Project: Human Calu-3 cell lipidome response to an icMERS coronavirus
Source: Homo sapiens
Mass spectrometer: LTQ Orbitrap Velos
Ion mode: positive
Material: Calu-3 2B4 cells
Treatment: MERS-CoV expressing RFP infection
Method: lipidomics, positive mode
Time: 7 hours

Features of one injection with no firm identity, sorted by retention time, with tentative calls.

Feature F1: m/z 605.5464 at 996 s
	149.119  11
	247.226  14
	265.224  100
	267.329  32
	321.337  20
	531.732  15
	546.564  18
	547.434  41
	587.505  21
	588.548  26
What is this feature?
The ion is C39H73O4+. A better scan would help confirm this.

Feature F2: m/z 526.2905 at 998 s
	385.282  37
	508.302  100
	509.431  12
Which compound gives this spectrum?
The ion is C27H45NO7P+. A better scan would help confirm this. Much of the strong signal is not assigned to this ion.

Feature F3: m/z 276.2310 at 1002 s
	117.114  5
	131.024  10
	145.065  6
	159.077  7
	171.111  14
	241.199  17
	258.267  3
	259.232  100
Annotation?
The ion is C18H30NO+. A better scan would help confirm this. Much of the strong signal is not assigned to this ion.

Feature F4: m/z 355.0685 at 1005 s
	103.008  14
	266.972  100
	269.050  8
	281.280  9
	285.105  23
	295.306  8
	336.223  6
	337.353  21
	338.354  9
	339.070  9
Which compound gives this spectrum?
Likely siloxane background ion. A better scan would help confirm this. (p = 0.93)

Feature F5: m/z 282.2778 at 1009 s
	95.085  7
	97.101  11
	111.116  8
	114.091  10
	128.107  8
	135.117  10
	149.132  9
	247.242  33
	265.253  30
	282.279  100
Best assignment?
Tentatively the lipid FA 18:1 amide (C18H35NO, [M+H]+). (p = 0.61).
Annotated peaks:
282.279 C18H36NO+ precursor
265.253 C18H33O+ (NH3 lost)
247.242 C18H31+ (H2O + NH3 lost)
149.132 C11H17+
135.117 C10H15+
128.107 C7H14NO+
114.091 C6H12NO+
111.116 C8H15+
97.101 C7H13+
95.085 C7H11+

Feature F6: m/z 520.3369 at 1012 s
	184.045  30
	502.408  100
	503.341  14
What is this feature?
The ion is C26H51NO7P+. A better scan would help confirm this. Much of the strong signal is not assigned to this ion.

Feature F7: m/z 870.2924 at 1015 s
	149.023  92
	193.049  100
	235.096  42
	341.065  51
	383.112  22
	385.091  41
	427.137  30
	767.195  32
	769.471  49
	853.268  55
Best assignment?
Ion formula probably C46H48NO16+. (p = 0.66).
Annotated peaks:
853.268 C46H45O16+ (NH3 lost)
767.195 C41H35O15+
427.137 C23H23O8+
385.091 C20H17O8+
383.112 C21H19O7+
341.065 C18H13O7+
235.096 C13H15O4+
193.049 C10H9O4+
149.023 C8H5O3+

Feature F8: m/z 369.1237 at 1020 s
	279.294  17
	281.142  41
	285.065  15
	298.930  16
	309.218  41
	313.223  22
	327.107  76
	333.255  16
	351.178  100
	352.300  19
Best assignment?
Ion formula probably C21H22O4P+. A better scan would help confirm this. Much of the strong signal is not assigned to this ion.

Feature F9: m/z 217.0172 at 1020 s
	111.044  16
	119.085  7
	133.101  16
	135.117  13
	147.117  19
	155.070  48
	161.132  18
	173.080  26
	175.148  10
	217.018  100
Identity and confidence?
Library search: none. No confident formula. Fragments with one fitting formula: 111.044 C6H7O2+.

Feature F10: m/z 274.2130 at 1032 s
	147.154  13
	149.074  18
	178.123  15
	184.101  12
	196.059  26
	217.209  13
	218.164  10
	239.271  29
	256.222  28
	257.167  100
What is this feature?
Ion formula probably C16H29NNaO+. Another ion of the same compound would help confirm this. Much of the strong signal is not assigned to this ion.

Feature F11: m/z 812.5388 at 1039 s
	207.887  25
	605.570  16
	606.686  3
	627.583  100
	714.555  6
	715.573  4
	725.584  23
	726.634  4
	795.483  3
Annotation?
Likely formula C44H78NO10P ([M+H]+, ion C44H79NO10P+). Class: Glycerophospholipids. A better scan would help confirm this. (p = 0.74)

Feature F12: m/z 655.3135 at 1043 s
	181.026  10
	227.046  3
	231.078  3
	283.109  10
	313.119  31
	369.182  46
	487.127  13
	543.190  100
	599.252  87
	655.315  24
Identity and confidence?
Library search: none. Tentative formulas, best first: C33H53O9P2+, score 0.13. Neutral losses: C4H8 to 599.252.

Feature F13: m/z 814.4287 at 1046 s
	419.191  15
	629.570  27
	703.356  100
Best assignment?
The ion is C51H60NO8+. A better scan would help confirm this.

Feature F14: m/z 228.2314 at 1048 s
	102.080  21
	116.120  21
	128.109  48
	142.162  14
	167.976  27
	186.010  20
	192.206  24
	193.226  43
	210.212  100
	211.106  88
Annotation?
Ion formula probably C14H30NO+. A better scan would help confirm this. Much of the strong signal is not assigned to this ion.

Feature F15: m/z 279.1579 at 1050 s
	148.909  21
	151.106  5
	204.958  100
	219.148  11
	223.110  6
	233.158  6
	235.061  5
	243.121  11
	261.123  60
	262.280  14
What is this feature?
The ion is C16H23O4+. A better scan would help confirm this. Much of the strong signal is not assigned to this ion.

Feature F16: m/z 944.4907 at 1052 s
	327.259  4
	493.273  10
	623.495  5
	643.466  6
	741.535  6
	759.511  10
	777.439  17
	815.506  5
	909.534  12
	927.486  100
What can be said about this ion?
Ion formula probably C57H70NO11+. A better scan would help confirm this.

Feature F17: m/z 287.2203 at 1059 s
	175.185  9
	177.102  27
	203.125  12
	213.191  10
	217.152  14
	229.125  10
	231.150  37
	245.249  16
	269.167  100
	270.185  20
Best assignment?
Ion formula probably C16H31O4+. Much of the strong signal is not assigned to this ion.

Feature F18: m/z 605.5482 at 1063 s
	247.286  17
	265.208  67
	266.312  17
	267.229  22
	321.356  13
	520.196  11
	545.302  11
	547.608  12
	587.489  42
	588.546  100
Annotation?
The ion is C39H73O4+. A better scan would help confirm this.

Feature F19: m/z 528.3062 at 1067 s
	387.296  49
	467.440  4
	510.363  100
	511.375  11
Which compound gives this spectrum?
The ion is C27H47NO7P+. A better scan would help confirm this. Much of the strong signal is not assigned to this ion.

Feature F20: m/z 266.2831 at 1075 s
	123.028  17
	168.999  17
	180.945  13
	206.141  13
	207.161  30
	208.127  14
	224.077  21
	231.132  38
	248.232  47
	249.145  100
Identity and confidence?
Ion formula probably C18H36N+. Much of the strong signal is not assigned to this ion.

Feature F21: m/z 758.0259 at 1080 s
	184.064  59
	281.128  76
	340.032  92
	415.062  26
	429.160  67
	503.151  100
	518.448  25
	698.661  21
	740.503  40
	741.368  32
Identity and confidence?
Likely siloxane background ion. A better scan would help confirm this. (p = 0.93)

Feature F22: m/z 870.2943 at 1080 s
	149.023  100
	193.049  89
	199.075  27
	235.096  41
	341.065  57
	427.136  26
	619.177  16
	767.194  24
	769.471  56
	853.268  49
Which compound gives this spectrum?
Ion formula probably C46H48NO16+. (p = 0.66).
Annotated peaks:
853.268 C46H45O16+ (NH3 lost)
767.194 C41H35O15+
619.177 C33H31O12+
427.136 C23H23O8+
341.065 C18H13O7+
235.096 C13H15O4+
199.075 C13H11O2+
193.049 C10H9O4+
149.023 C8H5O3+

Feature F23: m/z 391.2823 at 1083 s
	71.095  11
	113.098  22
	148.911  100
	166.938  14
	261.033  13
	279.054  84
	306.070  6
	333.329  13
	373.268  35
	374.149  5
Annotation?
Ion formula probably C24H39O4+. Much of the strong signal is not assigned to this ion.

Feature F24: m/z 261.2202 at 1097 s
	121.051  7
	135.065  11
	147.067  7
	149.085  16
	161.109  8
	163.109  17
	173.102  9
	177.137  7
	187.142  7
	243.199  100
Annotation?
Ion formula probably C18H29O+. A better scan would help confirm this. Much of the strong signal is not assigned to this ion.

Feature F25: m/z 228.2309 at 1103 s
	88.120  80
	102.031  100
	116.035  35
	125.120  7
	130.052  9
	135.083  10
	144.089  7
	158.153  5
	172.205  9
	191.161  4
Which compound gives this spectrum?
Ion formula probably C14H30NO+. A better scan would help confirm this. Much of the strong signal is not assigned to this ion.

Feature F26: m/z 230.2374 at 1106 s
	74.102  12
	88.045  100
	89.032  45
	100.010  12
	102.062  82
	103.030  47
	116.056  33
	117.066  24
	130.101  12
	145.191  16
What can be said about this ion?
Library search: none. No confident formula.

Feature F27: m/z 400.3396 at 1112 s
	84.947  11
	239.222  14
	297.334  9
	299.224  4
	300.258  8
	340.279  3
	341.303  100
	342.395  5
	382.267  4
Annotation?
The ion is C23H46NO4+. A better scan would help confirm this. (p = 0.95).
Annotated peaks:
341.303 C21H41O3+ (C2H5NO lost)

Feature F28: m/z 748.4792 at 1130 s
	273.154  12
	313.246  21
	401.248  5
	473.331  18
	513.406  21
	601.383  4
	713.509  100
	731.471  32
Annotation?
Ion formula probably C38H70NO13+. A better scan would help confirm this. Much of the strong signal is not assigned to this ion.

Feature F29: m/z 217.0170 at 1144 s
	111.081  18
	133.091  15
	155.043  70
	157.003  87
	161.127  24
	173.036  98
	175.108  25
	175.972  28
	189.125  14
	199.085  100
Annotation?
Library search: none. No confident formula.

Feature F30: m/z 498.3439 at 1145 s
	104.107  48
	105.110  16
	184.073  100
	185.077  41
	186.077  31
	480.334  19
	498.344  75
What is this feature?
Ion formula probably C24H51NO7P+. The selected precursor is its M+2 isotope peak. (p = 0.78)
